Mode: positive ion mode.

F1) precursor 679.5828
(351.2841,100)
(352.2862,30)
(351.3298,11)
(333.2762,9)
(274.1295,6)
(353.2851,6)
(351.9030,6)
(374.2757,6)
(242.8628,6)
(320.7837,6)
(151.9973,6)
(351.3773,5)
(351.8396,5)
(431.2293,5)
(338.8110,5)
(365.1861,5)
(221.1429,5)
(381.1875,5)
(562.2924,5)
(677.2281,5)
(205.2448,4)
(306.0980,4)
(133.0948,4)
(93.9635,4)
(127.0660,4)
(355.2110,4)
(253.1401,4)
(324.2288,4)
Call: Candidate ion formulas, none certain: C37H79N2O8+ 0.12. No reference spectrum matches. Elutes at 488 s.

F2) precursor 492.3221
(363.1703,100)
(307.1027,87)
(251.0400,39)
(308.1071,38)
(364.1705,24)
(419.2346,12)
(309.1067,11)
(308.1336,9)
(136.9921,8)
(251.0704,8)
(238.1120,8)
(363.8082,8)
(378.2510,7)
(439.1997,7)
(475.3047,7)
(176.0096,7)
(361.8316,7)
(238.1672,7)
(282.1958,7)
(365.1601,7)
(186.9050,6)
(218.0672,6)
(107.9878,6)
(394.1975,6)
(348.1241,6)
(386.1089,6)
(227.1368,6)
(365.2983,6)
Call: Ion formula probably C30H42N3O3+. This scan alone may not settle the call. Much of the strong signal is not assigned to this ion. Elutes at 493 s.

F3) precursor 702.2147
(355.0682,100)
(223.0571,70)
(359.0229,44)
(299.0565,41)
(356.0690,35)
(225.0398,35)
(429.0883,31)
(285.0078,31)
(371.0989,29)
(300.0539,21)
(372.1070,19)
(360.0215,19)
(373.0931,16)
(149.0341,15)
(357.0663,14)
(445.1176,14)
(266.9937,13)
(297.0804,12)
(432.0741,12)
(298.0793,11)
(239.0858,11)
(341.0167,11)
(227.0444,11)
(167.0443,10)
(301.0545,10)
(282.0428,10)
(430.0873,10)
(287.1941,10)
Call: Likely siloxane background ion. This scan alone may not settle the call. Elutes at 561 s.

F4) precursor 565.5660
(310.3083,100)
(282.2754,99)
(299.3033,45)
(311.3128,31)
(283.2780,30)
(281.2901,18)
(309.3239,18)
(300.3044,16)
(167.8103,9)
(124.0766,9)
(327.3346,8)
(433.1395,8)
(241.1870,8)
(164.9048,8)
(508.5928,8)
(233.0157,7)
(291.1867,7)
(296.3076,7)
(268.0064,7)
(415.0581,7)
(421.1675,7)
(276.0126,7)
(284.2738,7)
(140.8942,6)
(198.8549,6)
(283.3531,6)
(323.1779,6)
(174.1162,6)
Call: Ion formula probably C36H73N2O2+. Much of the strong signal is not assigned to this ion. Elutes at 633 s.

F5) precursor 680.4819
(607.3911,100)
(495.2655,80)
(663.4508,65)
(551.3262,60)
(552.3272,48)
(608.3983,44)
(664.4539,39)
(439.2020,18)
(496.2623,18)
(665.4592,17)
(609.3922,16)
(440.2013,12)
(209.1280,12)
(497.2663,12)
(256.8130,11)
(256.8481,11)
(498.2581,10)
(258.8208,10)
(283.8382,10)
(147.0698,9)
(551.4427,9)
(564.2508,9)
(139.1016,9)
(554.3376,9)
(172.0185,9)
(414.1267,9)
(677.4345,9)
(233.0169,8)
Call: Likely Tris(2,4-di-tert-butylphenyl)phosphate, CC(C)(C)c1ccc(OP(=O)(Oc2ccc(C(C)(C)C)cc2C(C)(C)C)Oc2ccc(C(C)(C)C)cc2C(C)(C)C)c(C(C)(C)C)c1 (C42H63O4P, [M+NH4]+). Class: Organic phosphoric acids and derivatives. This scan alone may not settle the call. Elutes at 665 s.
Structure candidates for C42H63O4P [M+NH4]+, most likely first: 74% Tris(2,4-di-tert-butylphenyl)phosphate, CC(C)(C)c1ccc(OP(=O)(Oc2ccc(C(C)(C)C)cc2C(C)(C)C)Oc2ccc(C(C)(C)C)cc2C(C)(C)C)c(C(C)(C)C)c1; 26% something else

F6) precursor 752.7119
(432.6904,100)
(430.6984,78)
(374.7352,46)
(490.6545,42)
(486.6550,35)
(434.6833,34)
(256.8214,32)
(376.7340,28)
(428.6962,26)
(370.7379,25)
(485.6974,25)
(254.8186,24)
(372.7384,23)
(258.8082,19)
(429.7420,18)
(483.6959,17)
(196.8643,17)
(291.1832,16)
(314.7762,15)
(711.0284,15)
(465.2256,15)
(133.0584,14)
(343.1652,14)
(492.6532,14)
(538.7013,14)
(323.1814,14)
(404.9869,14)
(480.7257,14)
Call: Ion formula probably C47H94NO5+. Much of the strong signal is not assigned to this ion. Elutes at 706 s.

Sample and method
Species named by the depositors: Porites
Mass spectrometer: maXis
Study design: Metabolomics of coral and algal interface samples, with Porites coral listed as the organism. Blanks and pooled QC runs are included.
Sample: method: maXis QTOF
Project: Coral Interface Metabolomics
